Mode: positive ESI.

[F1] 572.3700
HIGH, over 40% | 293.210 [C18H29O3+], 227.128 [C12H19O4+], 125.096, 245.138, 97.101 [C7H13+], 189.112 [C9H17O4+]
MID, 10 to 40% | 275.200 [C18H27O2+], 537.342, 81.070 [C6H9+], 89.060, 107.086 [C8H11+], 93.070 [C7H9+], 109.101 [C8H13+], 83.086 [C6H11+], 95.086 [C7H11+], 71.086 [C5H11+], 67.055 [C5H7+], 151.112 [C10H15O+]
Best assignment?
Ion formula probably C30H55NO7P+. This scan alone may not settle the call. Confidence 0.81. Observed at 5.2 min.

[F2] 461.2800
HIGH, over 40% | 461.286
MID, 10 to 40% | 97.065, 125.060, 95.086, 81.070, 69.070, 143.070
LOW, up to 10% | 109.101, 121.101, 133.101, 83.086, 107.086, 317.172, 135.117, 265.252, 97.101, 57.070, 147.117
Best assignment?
Small ions: 147.117 C11H15+, 135.117 C10H15+, 109.101 C8H13+, 107.086 C8H11+, 97.101 C7H13+, 95.086 C7H11+, 83.086 C6H11+, 81.070 C6H9+, 69.070 C5H9+, 57.070 C4H9+. Ranked ion formulas (unconfirmed): C29H37N2O3+ (score 0.28, explains 92%). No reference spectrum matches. Observed at 5.4 min.

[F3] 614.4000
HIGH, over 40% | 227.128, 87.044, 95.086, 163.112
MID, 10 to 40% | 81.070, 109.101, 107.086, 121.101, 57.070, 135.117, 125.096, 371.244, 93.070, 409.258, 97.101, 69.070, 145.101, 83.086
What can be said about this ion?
Small ions: 145.101 C11H13+, 135.117 C10H15+, 109.101 C8H13+, 107.086 C8H11+, 97.101 C7H13+, 95.086 C7H11+, 93.070 C7H9+, 87.044 C4H7O2+, 83.086 C6H11+, 81.070 C6H9+, 69.070 C5H9+, 57.070 C4H9+. Formula: undetermined. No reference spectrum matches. Observed at 5.4 min.

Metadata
Organism or sample type: Homo sapiens
Mass spectrometer: Q Exactive
Sample: clinical group: healthy; extract: ethanol-water (9:1); material: anal region; method: C18 positive ESI, Q Exactive
Project: Amerindians UrbanizationGradient
